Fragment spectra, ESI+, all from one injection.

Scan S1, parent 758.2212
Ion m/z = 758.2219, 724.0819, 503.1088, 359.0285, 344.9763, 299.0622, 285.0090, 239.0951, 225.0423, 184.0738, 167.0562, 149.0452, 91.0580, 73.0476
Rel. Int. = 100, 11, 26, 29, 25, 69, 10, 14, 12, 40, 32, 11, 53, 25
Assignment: Likely siloxane background ion. Retention time: 21.4 min.

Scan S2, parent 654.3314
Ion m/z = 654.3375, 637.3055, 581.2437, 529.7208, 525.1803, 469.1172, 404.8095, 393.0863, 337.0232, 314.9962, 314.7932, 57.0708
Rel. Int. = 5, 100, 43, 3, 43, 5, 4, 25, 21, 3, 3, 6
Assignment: [M+NH4]+ of C33H50O8P2; a weak lead is CC(C)(C)c1ccc(OP2(=O)OCC3(CO2)COP(=O)(Oc2ccc(C(C)(C)C)cc2C(C)(C)C)OC3)c(C(C)(C)C)c1 or something close to it. Retention time: 21.5 min.
Ranked candidates for C33H50O8P2 [M+NH4]+: 37% CC(C)(C)c1ccc(OP2(=O)OCC3(CO2)COP(=O)(Oc2ccc(C(C)(C)C)cc2C(C)(C)C)OC3)c(C(C)(C)C)c1 | 63% something else
Annotated peaks: 57.0708 C4H9+ | 393.0863 C15H23O8P2+ | 525.1803 C25H35O8P2+ | 581.2437 C29H43O8P2+ loss of C4H11N | 637.3055 C33H51O8P2+ loss of NH3 | 654.3375 C33H54NO8P2+ precursor

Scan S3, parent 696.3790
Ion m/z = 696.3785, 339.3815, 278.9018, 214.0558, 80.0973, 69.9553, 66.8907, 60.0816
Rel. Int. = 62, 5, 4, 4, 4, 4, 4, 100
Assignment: Ranked ion formulas (unconfirmed): C32H58NO15+ (score 0.26, explains 54%). Small ions: 60.0816 C3H10N+. Retention time: 21.5 min.

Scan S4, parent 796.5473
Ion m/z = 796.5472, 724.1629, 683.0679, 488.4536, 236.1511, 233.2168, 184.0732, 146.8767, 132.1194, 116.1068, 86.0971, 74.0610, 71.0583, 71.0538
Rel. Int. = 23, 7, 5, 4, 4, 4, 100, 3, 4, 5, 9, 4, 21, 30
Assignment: C44H79NO9P+; most likely C44H78NO9P as [M+H]+. No structure assigned. Class: Glycerophospholipids. Retention time: 21.5 min.
Annotated peaks: 74.0610 C3H8NO+ | 86.0971 C5H12N+ | 116.1068 C6H14NO+ | 796.5472 C44H79NO9P+ precursor

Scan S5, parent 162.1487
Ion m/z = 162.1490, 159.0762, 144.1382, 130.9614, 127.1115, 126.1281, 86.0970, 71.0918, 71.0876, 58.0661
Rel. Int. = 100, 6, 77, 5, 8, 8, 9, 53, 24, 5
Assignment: Tentative composition C8H20NO2+. The call may need more than this one scan. Retention time: 21.7 min.
Annotated peaks: 58.0661 C3H8N+ | 86.0970 C5H12N+ loss of C3H8O2 | 126.1281 C8H16N+ loss of 2 H2O | 127.1115 C8H15O+ loss of H2O + NH3 | 144.1382 C8H18NO+ loss of H2O | 162.1490 C8H20NO2+ precursor

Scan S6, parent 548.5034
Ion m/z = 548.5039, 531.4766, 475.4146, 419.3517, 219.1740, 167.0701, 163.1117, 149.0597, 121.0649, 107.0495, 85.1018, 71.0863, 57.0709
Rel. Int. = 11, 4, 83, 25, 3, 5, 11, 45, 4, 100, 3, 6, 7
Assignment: [M+NH4]+ of C35H62O3; probably Irganox 1076, CCCCCCCCCCCCCCCCCCOC(=O)CCc1cc(C(C)(C)C)c(O)c(C(C)(C)C)c1 or a near isomer. Retention time: 21.8 min.
Ranked candidates for C35H62O3 [M+NH4]+: 75% Irganox 1076, CCCCCCCCCCCCCCCCCCOC(=O)CCc1cc(C(C)(C)C)c(O)c(C(C)(C)C)c1 | 3% octadecyl 3-(2,3-ditert-butyl-4-hydroxyphenyl)propanoate, CCCCCCCCCCCCCCCCCCOC(=O)CCc1ccc(O)c(C(C)(C)C)c1C(C)(C)C | 22% something else
Annotated peaks: 57.0709 C4H9+ | 71.0863 C5H11+ | 107.0495 C7H7O+ | 121.0649 C8H9O+ | 149.0597 C9H9O2+ | 163.1117 C11H15O+ | 167.0701 C9H11O3+ | 475.4146 C31H55O3+ loss of C4H11N | 548.5039 C35H66NO3+ precursor

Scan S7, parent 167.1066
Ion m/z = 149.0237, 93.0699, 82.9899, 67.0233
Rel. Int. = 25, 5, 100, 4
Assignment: Tentative composition C10H15O2+. Some main peaks are unassigned, so the spectrum may be mixed. Retention time: 21.8 min.

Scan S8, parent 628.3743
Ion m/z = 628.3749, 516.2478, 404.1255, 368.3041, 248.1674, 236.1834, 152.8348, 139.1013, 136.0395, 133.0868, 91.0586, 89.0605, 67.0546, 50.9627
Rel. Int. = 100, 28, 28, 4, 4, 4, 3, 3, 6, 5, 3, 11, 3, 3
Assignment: Composition C38H50N3O5+; not identified further. A better scan would help confirm this. Retention time: 21.8 min.
Annotated peaks: 67.0546 C5H7+ | 136.0395 C7H6NO2+ | 404.1255 C22H18N3O5+ | 628.3749 C38H50N3O5+ precursor

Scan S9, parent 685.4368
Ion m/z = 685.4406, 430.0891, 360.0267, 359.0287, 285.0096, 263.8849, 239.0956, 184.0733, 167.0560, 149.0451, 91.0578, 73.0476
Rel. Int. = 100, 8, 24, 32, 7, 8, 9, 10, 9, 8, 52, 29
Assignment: Composition C42H63NaO4P+; not identified further. Another ion of the same compound would help confirm this. Retention time: 21.9 min.

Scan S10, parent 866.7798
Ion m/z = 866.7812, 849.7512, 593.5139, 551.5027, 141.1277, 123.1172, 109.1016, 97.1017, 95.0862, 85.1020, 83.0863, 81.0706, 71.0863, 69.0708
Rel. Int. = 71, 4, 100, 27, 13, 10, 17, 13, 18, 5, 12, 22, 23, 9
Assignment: Composition C53H104NO7+; not identified further. Retention time: 21.9 min.

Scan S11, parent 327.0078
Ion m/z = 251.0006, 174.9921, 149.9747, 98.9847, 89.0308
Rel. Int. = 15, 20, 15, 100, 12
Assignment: Composition C9H19Cl3O4P+; not identified further. Retention time: 21.9 min.

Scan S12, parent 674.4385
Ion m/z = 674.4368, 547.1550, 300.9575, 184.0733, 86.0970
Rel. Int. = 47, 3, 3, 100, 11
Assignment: Tentative composition C35H65NO9P+. Retention time: 21.9 min.
Annotated peaks: 86.0970 C5H12N+ | 674.4368 C35H65NO9P+ precursor

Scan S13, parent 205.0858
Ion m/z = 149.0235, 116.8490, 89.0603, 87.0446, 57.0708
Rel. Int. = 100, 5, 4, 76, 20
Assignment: [M+H-H2O]+ of C12H14O4; probably Monobutyl phthalate, CCCCOC(=O)c1ccccc1C(=O)O or a near isomer. Retention time: 22.0 min.
Ranked candidates for C12H14O4 [M+H-H2O]+: 37% Monobutyl phthalate, CCCCOC(=O)c1ccccc1C(=O)O | 63% something else
Annotated peaks: 57.0708 C4H9+ | 87.0446 C4H7O2+ | 149.0235 C8H5O3+ loss of C4H8

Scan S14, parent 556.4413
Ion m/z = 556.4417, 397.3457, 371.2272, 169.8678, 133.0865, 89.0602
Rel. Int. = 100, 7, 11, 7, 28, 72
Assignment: [M+NH4]+ of C28H58O9; a weak lead is Octaethylene glycol monododecyl ether, CCCCCCCCCCCCOCCOCCOCCOCCOCCOCCOCCOCCO or something close to it. Retention time: 22.0 min.
Ranked candidates for C28H58O9 [M+NH4]+: 41% Octaethylene glycol monododecyl ether, CCCCCCCCCCCCOCCOCCOCCOCCOCCOCCOCCOCCO | 11% CCCCCCOCCOCCOCCOCCOCCOCCOCCOCCOCCCCCC | 8% CCCCCCCOCCOCCOCCOCCOCCOCCOCCOCCOCCCCC | 40% something else
Annotated peaks: 89.0602 C4H9O2+ | 133.0865 C6H13O3+ | 556.4417 C28H62NO9+ precursor

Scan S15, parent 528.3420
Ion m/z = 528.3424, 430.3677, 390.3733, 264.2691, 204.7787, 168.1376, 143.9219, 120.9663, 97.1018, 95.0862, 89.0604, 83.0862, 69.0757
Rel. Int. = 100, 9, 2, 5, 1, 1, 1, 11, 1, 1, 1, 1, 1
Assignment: Tentative composition C26H52NNaO6P+. Class: Sphingolipids. Retention time: 22.1 min.
Annotated peaks: 83.0862 C6H11+ | 95.0862 C7H11+ | 97.1018 C7H13+ | 168.1376 C8H19NNaO+ | 264.2691 C18H34N+ | 390.3733 C24H49NNaO+ | 430.3677 C26H49NNaO2+ loss of H3PO4 | 528.3424 C26H52NNaO6P+ precursor

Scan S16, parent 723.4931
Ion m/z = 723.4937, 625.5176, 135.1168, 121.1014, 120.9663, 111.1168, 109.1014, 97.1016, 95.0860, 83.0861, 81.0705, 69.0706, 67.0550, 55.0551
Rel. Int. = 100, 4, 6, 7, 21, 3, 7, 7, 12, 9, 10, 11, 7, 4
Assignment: Tentative composition C39H73NaO8P+. Class: Glycerophospholipids. Retention time: 22.1 min.
Annotated peaks: 55.0551 C4H7+ | 67.0550 C5H7+ | 69.0706 C5H9+ | 81.0705 C6H9+ | 83.0861 C6H11+ | 95.0860 C7H11+ | 97.1016 C7H13+ | 109.1014 C8H13+ | 111.1168 C8H15+ | 121.1014 C9H13+ | 135.1168 C10H15+ | 625.5176 C39H70NaO4+ loss of H3PO4 | 723.4937 C39H73NaO8P+ precursor

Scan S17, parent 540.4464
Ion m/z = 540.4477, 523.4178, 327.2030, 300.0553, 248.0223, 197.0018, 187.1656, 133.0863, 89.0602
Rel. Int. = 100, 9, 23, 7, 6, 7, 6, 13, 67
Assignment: [M+NH4]+ of C28H58O8; a weak lead is CCCCCCCCCCCCCCOCCOCCOCCOCCOCCOCCOCCO or something close to it. Retention time: 22.1 min.
Ranked candidates for C28H58O8 [M+NH4]+: 58% CCCCCCCCCCCCCCOCCOCCOCCOCCOCCOCCOCCO | 42% something else
Annotated peaks: 327.2030 C14H31O8+ | 540.4477 C28H62NO8+ precursor

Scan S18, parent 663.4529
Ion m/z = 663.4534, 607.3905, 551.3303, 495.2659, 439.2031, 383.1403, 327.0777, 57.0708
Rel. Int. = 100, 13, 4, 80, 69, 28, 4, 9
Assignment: Composition C42H64O4P+; not identified further. Retention time: 22.2 min.

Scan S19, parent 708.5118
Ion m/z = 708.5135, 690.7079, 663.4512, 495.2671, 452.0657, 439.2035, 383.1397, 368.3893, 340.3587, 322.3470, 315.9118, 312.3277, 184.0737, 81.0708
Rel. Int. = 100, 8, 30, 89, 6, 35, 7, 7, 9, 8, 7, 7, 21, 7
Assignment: Small ions: 81.0708 C6H9+. Retention time: 22.3 min.

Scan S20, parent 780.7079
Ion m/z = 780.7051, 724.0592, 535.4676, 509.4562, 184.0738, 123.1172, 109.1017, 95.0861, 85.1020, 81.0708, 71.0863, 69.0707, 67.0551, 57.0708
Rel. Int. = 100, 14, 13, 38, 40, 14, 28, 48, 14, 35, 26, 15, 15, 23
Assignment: Small ions: 123.1172 C9H15+, 109.1017 C8H13+, 95.0861 C7H11+, 85.1020 C6H13+, 81.0708 C6H9+, 71.0863 C5H11+, 69.0707 C5H9+, 67.0551 C5H7+. Retention time: 22.3 min.

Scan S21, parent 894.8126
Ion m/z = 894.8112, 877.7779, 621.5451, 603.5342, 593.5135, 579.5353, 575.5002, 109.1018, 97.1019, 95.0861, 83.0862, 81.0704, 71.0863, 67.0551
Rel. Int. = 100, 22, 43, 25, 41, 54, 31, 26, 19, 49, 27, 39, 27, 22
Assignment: Tentative composition C55H108NO7+. Retention time: 22.5 min.
Annotated peaks: 67.0551 C5H7+ | 71.0863 C5H11+ | 81.0704 C6H9+ | 83.0862 C6H11+ | 95.0861 C7H11+ | 97.1019 C7H13+ | 109.1018 C8H13+ | 579.5353 C37H71O4+ | 894.8112 C55H108NO7+ precursor

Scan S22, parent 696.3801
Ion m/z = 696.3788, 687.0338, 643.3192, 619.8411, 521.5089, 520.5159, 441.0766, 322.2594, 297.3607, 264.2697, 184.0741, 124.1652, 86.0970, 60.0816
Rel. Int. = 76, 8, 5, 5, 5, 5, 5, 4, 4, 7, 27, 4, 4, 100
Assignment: Ranked ion formulas (unconfirmed): C32H58NO15+ (score 0.32, explains 47%). Small ions: 60.0816 C3H10N+. Retention time: 22.5 min.

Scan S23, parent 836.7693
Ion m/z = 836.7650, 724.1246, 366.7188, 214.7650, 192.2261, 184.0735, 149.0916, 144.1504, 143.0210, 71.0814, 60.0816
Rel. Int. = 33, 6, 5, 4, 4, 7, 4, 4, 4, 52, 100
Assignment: Tentative composition C52H102NO6+. Retention time: 22.5 min.
Annotated peaks: 60.0816 C3H10N+ | 836.7650 C52H102NO6+ precursor

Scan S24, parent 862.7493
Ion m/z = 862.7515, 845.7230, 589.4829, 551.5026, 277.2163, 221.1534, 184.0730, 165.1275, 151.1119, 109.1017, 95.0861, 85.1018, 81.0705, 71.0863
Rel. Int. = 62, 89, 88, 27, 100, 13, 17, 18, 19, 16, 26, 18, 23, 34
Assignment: Tentative composition C53H100NO7+. Retention time: 22.6 min.
Annotated peaks: 71.0863 C5H11+ | 81.0705 C6H9+ | 85.1018 C6H13+ | 95.0861 C7H11+ | 109.1017 C8H13+ | 151.1119 C10H15O+ | 165.1275 C11H17O+ | 277.2163 C18H29O2+ | 589.4829 C37H65O5+ | 845.7230 C53H97O7+ loss of NH3 | 862.7515 C53H100NO7+ precursor

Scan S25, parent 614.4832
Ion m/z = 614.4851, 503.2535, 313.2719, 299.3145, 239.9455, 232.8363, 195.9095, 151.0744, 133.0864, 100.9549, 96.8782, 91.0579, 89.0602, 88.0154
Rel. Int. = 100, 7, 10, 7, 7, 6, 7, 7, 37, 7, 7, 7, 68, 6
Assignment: [M+NH4]+ of C31H64O10; a weak lead is CCCCCCCCCCCCCOCCOCCOCCOCCOCCOCCOCCOCCOCCO or something close to it. Retention time: 22.6 min.
Ranked candidates for C31H64O10 [M+NH4]+: 17% CCCCCCCCCCCCCOCCOCCOCCOCCOCCOCCOCCOCCOCCO | 3% CCCCCCCOCCOCCOCCOCCOCCOCCOCCOCCOCCOCCCCCC | 80% something else
Annotated peaks: 89.0602 C4H9O2+ | 133.0864 C6H13O3+ | 614.4851 C31H68NO10+ precursor

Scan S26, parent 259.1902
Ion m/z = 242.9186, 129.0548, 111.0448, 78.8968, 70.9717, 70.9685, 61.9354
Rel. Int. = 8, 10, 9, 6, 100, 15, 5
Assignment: C14H27O4+; most likely C14H26O4 as [M+H]+. No structure assigned. Some main peaks are unassigned, so the spectrum may be mixed. Retention time: 22.7 min.

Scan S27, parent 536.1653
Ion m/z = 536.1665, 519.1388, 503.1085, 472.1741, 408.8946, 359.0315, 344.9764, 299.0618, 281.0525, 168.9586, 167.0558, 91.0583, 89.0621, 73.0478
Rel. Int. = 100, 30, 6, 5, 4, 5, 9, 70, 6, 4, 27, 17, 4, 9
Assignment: Likely siloxane background ion. Retention time: 22.7 min.

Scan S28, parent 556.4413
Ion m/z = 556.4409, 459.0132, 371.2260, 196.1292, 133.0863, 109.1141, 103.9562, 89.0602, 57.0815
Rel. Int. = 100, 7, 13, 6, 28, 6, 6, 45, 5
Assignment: [M+NH4]+ of C28H58O9; probably Octaethylene glycol monododecyl ether, CCCCCCCCCCCCOCCOCCOCCOCCOCCOCCOCCOCCO or a near isomer. Class: Organooxygen compounds. A better scan would help confirm this. Retention time: 22.7 min.
Ranked candidates for C28H58O9 [M+NH4]+: 70% Octaethylene glycol monododecyl ether, CCCCCCCCCCCCOCCOCCOCCOCCOCCOCCOCCOCCO | 30% something else
Annotated peaks: 89.0602 C4H9O2+ | 133.0863 C6H13O3+ | 556.4409 C28H62NO9+ precursor

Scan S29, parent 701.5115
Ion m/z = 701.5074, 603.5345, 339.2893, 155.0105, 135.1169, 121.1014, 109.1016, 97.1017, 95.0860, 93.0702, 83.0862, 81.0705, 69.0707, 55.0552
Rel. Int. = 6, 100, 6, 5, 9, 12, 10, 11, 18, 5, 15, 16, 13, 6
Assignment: Composition C39H74O8P+; not identified further. Retention time: 22.8 min.

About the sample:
MS platform: Q Exactive
Preparation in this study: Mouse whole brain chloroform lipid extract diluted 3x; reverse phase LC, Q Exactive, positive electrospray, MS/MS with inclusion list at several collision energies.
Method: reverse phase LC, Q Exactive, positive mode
Run type: standard
Material: lipid standard mix
Study: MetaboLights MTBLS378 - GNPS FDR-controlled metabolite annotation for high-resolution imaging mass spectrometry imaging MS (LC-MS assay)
Tags: GNPS Metabolomics MetaboLights
